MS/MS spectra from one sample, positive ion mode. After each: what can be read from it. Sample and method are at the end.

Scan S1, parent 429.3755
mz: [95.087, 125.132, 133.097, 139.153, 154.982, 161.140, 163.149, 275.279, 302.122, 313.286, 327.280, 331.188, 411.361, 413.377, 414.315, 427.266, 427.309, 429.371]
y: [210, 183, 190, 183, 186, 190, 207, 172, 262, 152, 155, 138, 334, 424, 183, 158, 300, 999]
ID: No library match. Formula: undetermined. Fragments with one fitting formula: 163.149 C12H19+, 161.140 C6H17N4O+, 125.132 C9H17+, 95.087 C7H11+. RT 7.4 min.

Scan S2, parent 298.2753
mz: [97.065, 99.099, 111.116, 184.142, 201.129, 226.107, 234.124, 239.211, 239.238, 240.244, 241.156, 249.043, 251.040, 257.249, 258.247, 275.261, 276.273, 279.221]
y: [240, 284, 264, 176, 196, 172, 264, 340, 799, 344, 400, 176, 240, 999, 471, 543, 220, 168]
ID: Tentative composition C18H36NO2+. Much of the strong signal is not assigned to this ion. RT 7.8 min.

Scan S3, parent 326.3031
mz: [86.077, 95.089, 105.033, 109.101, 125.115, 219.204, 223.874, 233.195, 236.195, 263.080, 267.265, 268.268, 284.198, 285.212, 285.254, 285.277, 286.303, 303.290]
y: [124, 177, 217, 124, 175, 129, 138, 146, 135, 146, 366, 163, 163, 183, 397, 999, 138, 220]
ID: Tentative composition C20H40NO2+. Much of the strong signal is not assigned to this ion. RT 7.8 min.

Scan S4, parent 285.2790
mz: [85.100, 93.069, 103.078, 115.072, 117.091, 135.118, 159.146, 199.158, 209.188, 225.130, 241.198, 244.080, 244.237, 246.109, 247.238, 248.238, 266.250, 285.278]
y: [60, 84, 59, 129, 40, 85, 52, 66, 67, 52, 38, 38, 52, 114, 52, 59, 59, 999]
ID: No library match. Formula: undetermined. Fragments with one fitting formula: 85.100 C6H13+. RT 7.6 min.

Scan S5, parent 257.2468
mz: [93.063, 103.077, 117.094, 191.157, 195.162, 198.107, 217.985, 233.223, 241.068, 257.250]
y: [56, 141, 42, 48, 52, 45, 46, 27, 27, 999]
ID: The ion is C16H33O2+. RT 7.5 min.

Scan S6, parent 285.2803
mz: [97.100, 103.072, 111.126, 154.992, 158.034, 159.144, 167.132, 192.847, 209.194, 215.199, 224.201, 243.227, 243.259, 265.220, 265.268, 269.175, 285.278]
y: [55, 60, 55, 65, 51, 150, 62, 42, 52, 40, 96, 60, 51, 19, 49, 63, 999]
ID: Tentative composition C18H37O2+. A better scan would help confirm this. RT 8.1 min.

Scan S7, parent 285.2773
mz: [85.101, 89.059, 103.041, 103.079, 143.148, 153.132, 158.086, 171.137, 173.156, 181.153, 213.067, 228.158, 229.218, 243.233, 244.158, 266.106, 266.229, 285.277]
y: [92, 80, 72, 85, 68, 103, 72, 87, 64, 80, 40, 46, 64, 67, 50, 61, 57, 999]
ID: The ion is C18H37O2+. A better scan would help confirm this. RT 8.2 min.

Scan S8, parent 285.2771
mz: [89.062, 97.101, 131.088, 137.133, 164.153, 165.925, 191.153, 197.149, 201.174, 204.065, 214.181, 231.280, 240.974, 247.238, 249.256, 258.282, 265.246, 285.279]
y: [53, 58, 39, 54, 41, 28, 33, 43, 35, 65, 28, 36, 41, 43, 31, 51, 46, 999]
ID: The ion is C18H37O2+. A better scan would help confirm this. RT 8.1 min.

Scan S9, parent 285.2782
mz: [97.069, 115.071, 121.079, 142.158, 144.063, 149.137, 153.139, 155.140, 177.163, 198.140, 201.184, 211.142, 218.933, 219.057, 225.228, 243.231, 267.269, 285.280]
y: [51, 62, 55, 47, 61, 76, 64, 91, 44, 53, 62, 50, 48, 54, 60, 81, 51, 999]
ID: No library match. Formula: undetermined. Losses from the precursor: H2O to 267.269, C3H6 to 243.231. RT 7.4 min.

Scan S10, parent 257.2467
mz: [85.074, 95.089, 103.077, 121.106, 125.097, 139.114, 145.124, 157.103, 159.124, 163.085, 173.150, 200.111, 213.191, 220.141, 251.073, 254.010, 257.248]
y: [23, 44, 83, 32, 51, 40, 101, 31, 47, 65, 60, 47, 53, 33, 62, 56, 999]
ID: The ion is C16H33O2+. A better scan would help confirm this. RT 7.8 min.

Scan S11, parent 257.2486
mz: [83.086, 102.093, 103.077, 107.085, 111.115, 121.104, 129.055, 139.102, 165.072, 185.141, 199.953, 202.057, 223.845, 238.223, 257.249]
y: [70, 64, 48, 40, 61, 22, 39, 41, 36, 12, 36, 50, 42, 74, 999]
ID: Tentative composition C16H33O2+. A better scan would help confirm this. RT 7.5 min.

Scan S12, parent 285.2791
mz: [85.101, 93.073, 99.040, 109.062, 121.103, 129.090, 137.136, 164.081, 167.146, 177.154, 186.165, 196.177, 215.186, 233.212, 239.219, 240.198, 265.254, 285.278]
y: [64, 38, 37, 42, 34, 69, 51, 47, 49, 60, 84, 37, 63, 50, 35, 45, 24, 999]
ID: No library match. Formula: undetermined. Fragments with one fitting formula: 85.101 C6H13+. RT 7.6 min.

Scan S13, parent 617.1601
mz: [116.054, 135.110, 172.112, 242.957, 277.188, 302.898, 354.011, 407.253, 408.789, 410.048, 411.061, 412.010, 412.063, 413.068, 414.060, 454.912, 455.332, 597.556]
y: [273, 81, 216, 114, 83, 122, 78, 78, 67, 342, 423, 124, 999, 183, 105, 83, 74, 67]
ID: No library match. Formula: undetermined. RT 7.4 min.

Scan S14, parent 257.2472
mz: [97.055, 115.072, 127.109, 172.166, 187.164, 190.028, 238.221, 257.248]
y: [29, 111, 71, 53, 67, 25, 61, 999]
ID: Tentative composition C16H33O2+. A better scan would help confirm this. RT 7.8 min.

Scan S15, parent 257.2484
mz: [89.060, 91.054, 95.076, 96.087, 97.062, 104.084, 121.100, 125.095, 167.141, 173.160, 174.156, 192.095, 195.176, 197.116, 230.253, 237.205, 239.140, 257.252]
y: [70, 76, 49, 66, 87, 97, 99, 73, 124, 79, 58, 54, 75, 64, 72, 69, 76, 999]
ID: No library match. Tentative formulas, best first: C16H33O2+, score 0.14. Fragments with one fitting formula: 89.060 C4H9O2+. Commonly read as 89.060 (polyethylene glycol unit), though other structures fit. RT 7.7 min.

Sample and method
Instrument: maXis
Run type: blank
Data set: Staphylococcus healthy skin isolates
